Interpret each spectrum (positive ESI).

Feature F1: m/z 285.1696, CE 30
113.0960=999 "C7H13O+"
61.7673=353
117.8040=306
50.7846=299
-> The ion is C15H25O5+. This scan alone may not settle the call. The spectrum may be mixed. tR 1.9 min.

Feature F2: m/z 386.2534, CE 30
88.1119=999 "C5H14N+"
94.8630=375
109.0636=359 "C7H9O+"
56.0520=330
122.1070=311
-> Best ion formula, uncertain: C20H36NO6+. This scan alone may not settle the call. The spectrum may be mixed. tR 1.9 min.

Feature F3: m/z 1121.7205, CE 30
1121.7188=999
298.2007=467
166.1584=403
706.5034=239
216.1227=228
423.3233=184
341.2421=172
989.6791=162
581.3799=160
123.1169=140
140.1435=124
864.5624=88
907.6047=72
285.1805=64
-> Mass differences fit C5H8O4 to 989.6791. Small ions: 166.1584 C11H20N+, 140.1435 C9H18N+, 123.1169 C9H15+. tR 1.9 min.

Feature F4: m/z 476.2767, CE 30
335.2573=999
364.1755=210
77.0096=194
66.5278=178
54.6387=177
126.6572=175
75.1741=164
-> Best ion formula, uncertain: C23H43NO7P+. The spectrum may be mixed. tR 1.9 min.

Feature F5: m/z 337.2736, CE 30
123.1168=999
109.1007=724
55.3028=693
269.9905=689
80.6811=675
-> The ion is C21H37O3+. Much of the strong signal is not assigned to this ion. The spectrum may be mixed. tR 1.9 min.

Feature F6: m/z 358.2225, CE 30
216.1238=999
123.1168=945 "C9H15+"
88.1120=904 "C5H14N+"
217.1276=562
202.1067=385 "C9H16NO4+"
75.0203=308
-> Best ion formula, uncertain: C18H32NO6+. This scan alone may not settle the call. The spectrum may be mixed. tR 1.9 min.

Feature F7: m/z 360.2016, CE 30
88.1116=999 "C5H14N+"
316.6398=605
218.0440=578
188.2000=563 "C11H26NO+"
-> Best ion formula, uncertain: C17H30NO7+. This ion alone may not settle the call. The spectrum may be mixed. tR 1.9 min.

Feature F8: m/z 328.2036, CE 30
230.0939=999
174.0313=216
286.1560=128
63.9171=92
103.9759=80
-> Ranked ion formulas (unconfirmed): C17H31NO3P+ 0.13. The spectrum may be mixed. tR 1.9 min.

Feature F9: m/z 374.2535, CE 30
255.2316=999 "C16H31O2+"
88.1119=65 "C5H14N+"
123.1168=57 "C9H15+"
-> Best ion formula, uncertain: C19H36NO6+. The spectrum may be mixed. tR 1.9 min.

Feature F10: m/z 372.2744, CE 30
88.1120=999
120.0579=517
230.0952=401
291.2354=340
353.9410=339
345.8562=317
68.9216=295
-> Best ion formula, uncertain: C20H38NO5+. This ion alone may not settle the call. Much of the strong signal is not assigned to this ion. The spectrum may be mixed. tR 1.9 min.

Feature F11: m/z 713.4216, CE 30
216.1228=999 "C10H18NO4+"
713.4216=406 "C36H61N2O12+ (precursor)"
298.2012=349 "C16H28NO4+"
499.3012=200 "C25H43N2O8+"
123.1166=178 "C9H15+"
159.0650=70 "C7H11O4+"
285.1809=61 "C14H25N2O4+"
84.0807=58 "C5H10N+"
166.1588=52 "C11H20N+"
242.1388=46 "C12H20NO4+"
202.1076=33
217.1263=25
81.0698=24
-> Best ion formula, uncertain: C36H61N2O12+. tR 1.9 min.

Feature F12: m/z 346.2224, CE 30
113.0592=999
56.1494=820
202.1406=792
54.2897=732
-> The ion is C17H32NO6+. This scan alone may not settle the call. tR 1.9 min.

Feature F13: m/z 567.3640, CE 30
567.3649=999 "C30H51N2O8+ (precursor)"
485.2847=507 "C24H41N2O8+ (C6H10 lost)"
202.1071=375 "C9H16NO4+"
123.1165=72 "C9H15+"
63.0406=61
486.2928=47
84.0804=38 "C5H10N+"
324.2147=37
284.1874=37
215.7922=30
359.6549=28
79.9166=27
215.8181=25
-> Likely formula C30H50N2O8 ([M+H]+, ion C30H51N2O8+). tR 2.0 min.

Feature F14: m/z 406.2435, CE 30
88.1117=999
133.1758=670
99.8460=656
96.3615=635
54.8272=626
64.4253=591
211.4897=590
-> Best ion formula, uncertain: C19H36NO8+. This scan alone may not settle the call. Much of the strong signal is not assigned to this ion. tR 2.0 min.

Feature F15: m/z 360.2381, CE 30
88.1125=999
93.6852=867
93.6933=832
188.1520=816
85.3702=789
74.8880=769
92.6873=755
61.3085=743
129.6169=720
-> Best ion formula, uncertain: C18H34NO6+. This scan alone may not settle the call. Much of the strong signal is not assigned to this ion. The spectrum may be mixed. tR 2.0 min.

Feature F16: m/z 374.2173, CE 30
255.2315=999 "C16H31O2+"
88.1118=62 "C5H14N+"
113.0597=49 "C6H9O2+"
303.2041=39
123.1158=38
169.0863=32
102.0331=28
-> Best ion formula, uncertain: C18H32NO7+. This scan alone may not settle the call. The spectrum may be mixed. tR 2.0 min.

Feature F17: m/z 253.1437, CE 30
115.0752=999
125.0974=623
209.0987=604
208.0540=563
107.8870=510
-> Best ion formula, uncertain: C14H21O4+. This scan alone may not settle the call. Much of the strong signal is not assigned to this ion. The spectrum may be mixed. tR 2.0 min.

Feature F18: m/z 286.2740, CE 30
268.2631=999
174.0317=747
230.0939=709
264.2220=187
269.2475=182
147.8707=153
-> Likely formula C17H35NO2 ([M+H]+, ion C17H36NO2+). Much of the strong signal is not assigned to this ion. The spectrum may be mixed. tR 2.0 min.

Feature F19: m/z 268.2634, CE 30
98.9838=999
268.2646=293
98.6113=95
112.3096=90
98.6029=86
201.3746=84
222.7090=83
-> Best ion formula, uncertain: C17H34NO+. This scan alone may not settle the call. Much of the strong signal is not assigned to this ion. The spectrum may be mixed. tR 2.0 min.

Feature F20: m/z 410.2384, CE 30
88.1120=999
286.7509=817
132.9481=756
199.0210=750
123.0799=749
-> Best ion formula, uncertain: C18H36NO9+. This ion alone may not settle the call. Much of the strong signal is not assigned to this ion. The spectrum may be mixed. tR 2.0 min.

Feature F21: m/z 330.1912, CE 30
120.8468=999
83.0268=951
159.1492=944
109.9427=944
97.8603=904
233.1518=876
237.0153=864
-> Best ion formula, uncertain: C16H28NO6+. This scan alone may not settle the call. Much of the strong signal is not assigned to this ion. The spectrum may be mixed. tR 2.0 min.

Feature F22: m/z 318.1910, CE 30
99.0440=999 "C5H7O2+"
97.0647=742 "C6H9O+"
101.0598=621 "C5H9O2+"
113.0594=532 "C6H9O2+"
115.0752=506 "C6H11O2+"
157.0862=413 "C8H13O3+"
62.0598=291
224.8466=268
125.0962=268 "C8H13O+"
168.1338=267
88.9294=256
123.0818=236
-> Best ion formula, uncertain: C15H28NO6+. tR 2.0 min.

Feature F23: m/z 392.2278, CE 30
113.0599=999 "C6H9O2+"
97.0648=683 "C6H9O+"
99.0440=640 "C5H7O2+"
88.1122=636 "C5H14N+"
149.0230=597 "C8H5O3+"
115.0756=550 "C6H11O2+"
83.0856=416 "C6H11+"
295.6980=377
101.0594=352 "C5H9O2+"
90.0581=350
381.1560=346
-> Best ion formula, uncertain: C18H34NO8+. This scan alone may not settle the call. tR 2.0 min.

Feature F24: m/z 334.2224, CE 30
120.0573=999 "C8H8O+•"
97.0646=181 "C6H9O+"
123.1165=178 "C9H15+"
113.0597=130 "C6H9O2+"
101.0592=121 "C5H9O2+"
99.0441=85 "C5H7O2+"
111.0804=80 "C7H11O+"
69.0700=74 "C5H9+"
109.0639=70 "C7H9O+"
115.0755=66 "C6H11O2+"
169.0862=65 "C9H13O3+"
95.0847=65 "C7H11+"
131.0707=64 "C6H11O3+"
81.0696=61 "C6H9+"
-> Likely formula C16H28O6 ([M+NH4]+, ion C16H32NO6+). The spectrum may be mixed. tR 2.0 min.

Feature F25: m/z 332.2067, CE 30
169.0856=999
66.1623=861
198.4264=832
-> Best ion formula, uncertain: C16H30NO6+. This scan alone may not settle the call. tR 2.0 min.

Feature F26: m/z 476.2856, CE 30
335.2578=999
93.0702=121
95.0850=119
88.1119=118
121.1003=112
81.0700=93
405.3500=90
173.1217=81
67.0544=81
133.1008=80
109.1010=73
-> Ranked ion formulas (unconfirmed): C23H42NO9+ 0.83. Assuming C23H42NO9+: fragment formulas: 335.2578 C21H35O3+, 133.1008 C10H13+, 121.1003 C9H13+, 109.1010 C8H13+, 95.0850 C7H11+, 93.0702 C7H9+, 81.0700 C6H9+, 67.0544 C5H7+. The spectrum may be mixed. tR 2.0 min.

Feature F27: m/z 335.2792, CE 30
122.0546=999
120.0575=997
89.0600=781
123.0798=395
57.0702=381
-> Best ion formula, uncertain: C18H39O5+. This scan alone may not settle the call. The spectrum may be mixed. tR 2.0 min.

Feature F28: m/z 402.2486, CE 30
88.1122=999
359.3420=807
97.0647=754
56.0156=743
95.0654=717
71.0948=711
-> Best ion formula, uncertain: C20H36NO7+. This scan alone may not settle the call. Much of the strong signal is not assigned to this ion. The spectrum may be mixed. tR 2.0 min.

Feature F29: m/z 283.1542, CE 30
104.9917=999
283.1520=962 "C15H23O5+ (precursor)"
95.0857=914 "C7H11+"
137.1318=894 "C10H17+"
109.0646=729 "C7H9O+"
153.1276=723 "C10H17O+"
123.1164=674 "C9H15+"
123.0816=653
123.9941=653
60.8993=619
109.1011=572 "C8H13+"
139.1126=563
-> Best ion formula, uncertain: C15H23O5+. This scan alone may not settle the call. The spectrum may be mixed. tR 2.0 min.

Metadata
Organism or sample type: Caenorhabditis elegans
MS platform: Thermo Orbitrap ID-X Tribrid
Run details: genotype: osm-8(dr170) mutant; time: day 1 adult; medium: NGM plates with OP50, 51 mM NaCl; method: positive mode lipidomics, C18; material: whole worms (day 1 adults); sample source: C.Elegans tissue
Data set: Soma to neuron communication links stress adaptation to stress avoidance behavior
